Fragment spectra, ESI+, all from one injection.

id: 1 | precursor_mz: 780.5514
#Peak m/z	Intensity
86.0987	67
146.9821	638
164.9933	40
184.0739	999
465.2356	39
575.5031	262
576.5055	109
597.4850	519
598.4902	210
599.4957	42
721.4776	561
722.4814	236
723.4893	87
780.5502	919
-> Tentative composition C42H80NNaO8P+. Likely class: Glycerophospholipids. Estimated probability 0.62. Retention 11.8 min.
Peaks: 780.5502 precursor; 721.4776 C39H71NaO8P+; 146.9821 C2H5NaO4P+

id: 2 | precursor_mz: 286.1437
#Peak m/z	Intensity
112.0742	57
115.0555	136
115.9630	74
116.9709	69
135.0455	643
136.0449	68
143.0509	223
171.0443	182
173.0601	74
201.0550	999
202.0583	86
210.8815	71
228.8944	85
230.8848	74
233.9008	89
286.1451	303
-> Composition C17H20NO3+; not identified further. This scan alone may not settle the call. Estimated probability 0.98. Retention 10.5 min.
Peaks: 286.1451 precursor; 201.0550 C12H9O3+; 173.0601 C11H9O2+; 171.0443 C11H7O2+

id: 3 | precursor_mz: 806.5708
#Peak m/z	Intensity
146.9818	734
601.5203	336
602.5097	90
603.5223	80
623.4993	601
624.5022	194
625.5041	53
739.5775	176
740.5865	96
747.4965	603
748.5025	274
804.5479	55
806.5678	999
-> Tentative composition C44H82NNaO8P+. Estimated probability 0.74. Retention 12.5 min.
Peaks: 806.5678 precursor; 747.4965 C41H73NaO8P+; 146.9818 C2H5NaO4P+

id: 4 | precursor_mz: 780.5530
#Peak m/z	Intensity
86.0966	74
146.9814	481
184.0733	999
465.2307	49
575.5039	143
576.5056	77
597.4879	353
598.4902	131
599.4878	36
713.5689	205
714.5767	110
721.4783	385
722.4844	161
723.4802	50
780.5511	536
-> Tentative composition C42H80NNaO8P+. Likely class: Glycerophospholipids. Estimated probability 0.62. Retention 12.4 min.
Peaks: 780.5511 precursor; 721.4783 C39H71NaO8P+; 146.9814 C2H5NaO4P+; 86.0966 C5H12N+

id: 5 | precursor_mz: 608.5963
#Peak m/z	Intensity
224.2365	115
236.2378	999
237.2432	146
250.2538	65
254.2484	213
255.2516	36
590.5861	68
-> A weak lead: Cer 39:1;O2, C39H77NO3, [M+H]+. Estimated probability 0.66. Retention 10.8 min.
Peaks: 590.5861 C39H76NO2+; 254.2484 C16H32NO+; 250.2538 C17H32N+; 236.2378 C16H30N+; 224.2365 C15H30N+

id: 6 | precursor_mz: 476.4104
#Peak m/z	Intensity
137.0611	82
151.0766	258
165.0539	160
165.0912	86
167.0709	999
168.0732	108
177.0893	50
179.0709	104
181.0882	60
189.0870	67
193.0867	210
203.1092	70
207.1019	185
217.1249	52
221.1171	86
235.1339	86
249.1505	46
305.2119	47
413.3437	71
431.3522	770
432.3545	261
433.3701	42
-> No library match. Tentative formulas, best first: C30H54NO3+, score 0.68. Top candidate: [M+H]+ of C30H53NO3. Under C30H54NO3+: peaks explained: 433.3701 C28H49O3+, 431.3522 C28H47O3+, 413.3437 C28H45O2+, 305.2119 C19H29O3+, 235.1339 C14H19O3+, 221.1171 C13H17O3+, 207.1019 C12H15O3+, 193.0867 C11H13O3+, 179.0709 C10H11O3+, 167.0709 C9H11O3+, 165.0912 C10H13O2+, 165.0539 C9H9O3+. Mass differences fit C2H7N to 431.3522. Retention 10.6 min.

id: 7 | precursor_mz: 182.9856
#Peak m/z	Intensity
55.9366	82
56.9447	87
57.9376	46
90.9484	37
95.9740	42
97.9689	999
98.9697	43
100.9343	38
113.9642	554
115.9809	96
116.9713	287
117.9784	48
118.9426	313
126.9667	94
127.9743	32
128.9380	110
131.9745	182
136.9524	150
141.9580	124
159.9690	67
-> Reads as inorganic or metal-containing ion. Estimated probability 0.80. Retention 13.4 min.

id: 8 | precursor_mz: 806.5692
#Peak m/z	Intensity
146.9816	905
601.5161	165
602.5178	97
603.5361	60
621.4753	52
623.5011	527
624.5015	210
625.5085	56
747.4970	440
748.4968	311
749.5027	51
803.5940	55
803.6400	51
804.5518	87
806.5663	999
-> Tentative composition C44H82NNaO8P+. Estimated probability 0.74. Retention 11.6 min.
Peaks: 806.5663 precursor; 747.4970 C41H73NaO8P+; 601.5161 C37H70NaO4+; 146.9816 C2H5NaO4P+

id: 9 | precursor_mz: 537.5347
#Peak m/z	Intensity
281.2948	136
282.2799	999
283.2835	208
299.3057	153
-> Tentatively N-[2-(hexadecanoylamino)ethyl]hexadecanamide, CCCCCCCCCCCCCCCC(=O)NCCNC(=O)CCCCCCCCCCCCCCC or a related isomer (C34H68N2O2, [M+H]+). Estimated probability 0.68. Retention 11.9 min.
Peaks: 299.3057 C18H39N2O+; 282.2799 C18H36NO+; 281.2948 C18H37N2+
Structure candidates for C34H68N2O2 [M+H]+, most likely first: N-[2-(hexadecanoylamino)ethyl]hexadecanamide, CCCCCCCCCCCCCCCC(=O)NCCNC(=O)CCCCCCCCCCCCCCC: 0.68; not listed: 0.32

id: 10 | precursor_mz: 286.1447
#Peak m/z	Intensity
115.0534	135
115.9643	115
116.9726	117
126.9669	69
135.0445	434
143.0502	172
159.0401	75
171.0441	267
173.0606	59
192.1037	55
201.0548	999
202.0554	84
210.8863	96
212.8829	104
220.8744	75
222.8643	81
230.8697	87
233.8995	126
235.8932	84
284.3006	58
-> Composition C17H20NO3+; not identified further. This scan alone may not settle the call. Estimated probability 0.97. Retention 11.0 min.
Peaks: 201.0548 C12H9O3+; 173.0606 C11H9O2+; 171.0441 C11H7O2+; 143.0502 C10H7O+; 135.0445 C8H7O2+; 115.0534 C9H7+

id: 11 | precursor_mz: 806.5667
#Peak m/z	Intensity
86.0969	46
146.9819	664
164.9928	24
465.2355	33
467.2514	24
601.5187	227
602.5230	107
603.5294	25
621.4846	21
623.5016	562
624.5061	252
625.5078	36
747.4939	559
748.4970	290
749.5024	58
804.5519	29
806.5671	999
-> Tentative composition C44H82NNaO8P+. Likely class: Glycerophospholipids. Estimated probability 0.74. Retention 13.1 min.
Peaks: 806.5671 precursor; 747.4939 C41H73NaO8P+; 146.9819 C2H5NaO4P+; 86.0969 C5H12N+

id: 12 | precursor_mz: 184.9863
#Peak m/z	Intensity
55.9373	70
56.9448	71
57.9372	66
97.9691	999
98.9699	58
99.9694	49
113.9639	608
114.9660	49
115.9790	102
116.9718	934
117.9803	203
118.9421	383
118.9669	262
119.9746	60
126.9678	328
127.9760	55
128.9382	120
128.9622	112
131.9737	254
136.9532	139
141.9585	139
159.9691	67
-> Reads as inorganic or metal-containing ion. Estimated probability 0.80. Retention 13.3 min.

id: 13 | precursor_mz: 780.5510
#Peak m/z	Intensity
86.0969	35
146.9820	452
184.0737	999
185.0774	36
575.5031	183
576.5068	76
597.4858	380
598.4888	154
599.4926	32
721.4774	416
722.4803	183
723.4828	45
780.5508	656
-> Tentative composition C42H80NNaO8P+. Estimated probability 0.62. Retention 13.1 min.
Peaks: 780.5508 precursor; 721.4774 C39H71NaO8P+; 146.9820 C2H5NaO4P+

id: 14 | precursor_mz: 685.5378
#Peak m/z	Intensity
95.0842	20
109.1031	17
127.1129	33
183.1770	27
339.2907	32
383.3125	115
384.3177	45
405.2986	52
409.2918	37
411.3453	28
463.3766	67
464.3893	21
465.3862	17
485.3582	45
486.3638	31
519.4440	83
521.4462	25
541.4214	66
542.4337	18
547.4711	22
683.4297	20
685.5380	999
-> Tentative composition C43H73O6+. This scan alone may not settle the call. Retention 10.3 min.

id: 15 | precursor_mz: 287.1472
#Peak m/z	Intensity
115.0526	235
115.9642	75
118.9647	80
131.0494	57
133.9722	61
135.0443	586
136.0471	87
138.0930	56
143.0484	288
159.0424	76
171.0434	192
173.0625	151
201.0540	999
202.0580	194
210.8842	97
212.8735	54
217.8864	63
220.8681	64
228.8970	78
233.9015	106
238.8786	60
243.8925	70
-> Tentative composition C17H20NO3+. The selected precursor is its M+1 isotope peak. Estimated probability 0.57. Retention 10.7 min.

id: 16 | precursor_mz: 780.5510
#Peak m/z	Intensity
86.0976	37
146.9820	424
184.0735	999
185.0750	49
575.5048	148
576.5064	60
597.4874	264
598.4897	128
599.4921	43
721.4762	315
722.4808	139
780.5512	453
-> Tentative composition C42H80NNaO8P+. Likely class: Glycerophospholipids. Estimated probability 0.62. Retention 10.7 min.
Peaks: 780.5512 precursor; 721.4762 C39H71NaO8P+; 146.9820 C2H5NaO4P+

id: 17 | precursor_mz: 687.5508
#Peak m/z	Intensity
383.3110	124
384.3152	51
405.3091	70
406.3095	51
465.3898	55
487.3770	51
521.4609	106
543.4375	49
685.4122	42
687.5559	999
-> Tentative composition C41H76NaO6+. This scan alone may not settle the call. Retention 12.3 min.

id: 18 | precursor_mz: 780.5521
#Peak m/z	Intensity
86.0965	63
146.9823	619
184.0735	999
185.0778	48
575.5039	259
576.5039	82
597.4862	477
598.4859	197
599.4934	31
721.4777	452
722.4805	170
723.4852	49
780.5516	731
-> Tentative composition C42H80NNaO8P+. Estimated probability 0.62. Retention 11.1 min.
Peaks: 780.5516 precursor; 721.4777 C39H71NaO8P+; 146.9823 C2H5NaO4P+; 86.0965 C5H12N+

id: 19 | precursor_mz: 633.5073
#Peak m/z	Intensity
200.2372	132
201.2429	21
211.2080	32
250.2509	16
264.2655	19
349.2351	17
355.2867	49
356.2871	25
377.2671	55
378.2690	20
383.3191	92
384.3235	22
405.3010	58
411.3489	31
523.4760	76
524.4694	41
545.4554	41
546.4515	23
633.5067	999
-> Composition C37H70NaO6+; not identified further. This scan alone may not settle the call. Retention 10.6 min.

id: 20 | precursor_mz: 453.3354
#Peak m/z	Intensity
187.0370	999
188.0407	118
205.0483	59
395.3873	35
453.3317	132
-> Tentative composition C28H46NaO3+. Estimated probability 0.58. Retention 10.5 min.
Peaks: 453.3317 precursor; 187.0370 C9H8NaO3+
Structure candidates for C28H46O3 [M+Na]+, most likely first: Cc1c(O)cc2c(c1C=O)OC(C)(CCCC(C)CCCC(C)CCCC(C)C)CC2: 0.11; Cc1cc(O)c(C=O)c2c1OC(C)(CCCC(C)CCCC(C)CCCC(C)C)CC2: 0.10; CC(=O)c1c(O)ccc2c1OC(C)(CCCC(C)CCCC(C)CCCC(C)C)CC2: 0.06; CC(=O)c1cc2c(cc1O)OC(C)(CCCC(C)CCCC(C)CCCC(C)C)CC2: 0.04; not listed: 0.69

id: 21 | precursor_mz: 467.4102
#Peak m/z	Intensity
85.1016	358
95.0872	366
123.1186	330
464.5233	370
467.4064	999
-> Tentative composition C29H55O4+. Retention 10.2 min.

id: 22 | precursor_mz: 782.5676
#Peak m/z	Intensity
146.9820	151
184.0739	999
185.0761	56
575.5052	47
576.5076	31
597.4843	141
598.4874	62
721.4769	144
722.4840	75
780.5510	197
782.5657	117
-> Tentative composition C44H81NO8P+. Likely class: Glycerophospholipids. Estimated probability 0.70. Retention 10.6 min.
Peaks: 782.5657 precursor; 597.4843 C32H70O7P+; 575.5052 C37H67O4+; 184.0739 C5H15NO4P+

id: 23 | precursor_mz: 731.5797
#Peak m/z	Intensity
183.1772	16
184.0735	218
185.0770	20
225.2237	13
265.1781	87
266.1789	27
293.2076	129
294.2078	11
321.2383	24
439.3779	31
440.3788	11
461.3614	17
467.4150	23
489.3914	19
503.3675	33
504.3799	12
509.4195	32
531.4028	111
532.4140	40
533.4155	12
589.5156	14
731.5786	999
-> Tentative composition C41H81NO7P+. The selected precursor is its M+1 isotope peak. Estimated probability 0.58. Retention 11.1 min.

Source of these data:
Source given for the study: food metagenome
Instrument: maXis
Sample: extract: ethanol-water (19:1); setting: solid material, frozen; material: Butter_stick_salted; method: C18 reverse phase UHPLC, ESI positive, Bruker maXis impact HD
Project: GFOP - Food - Beverage - Data set 1
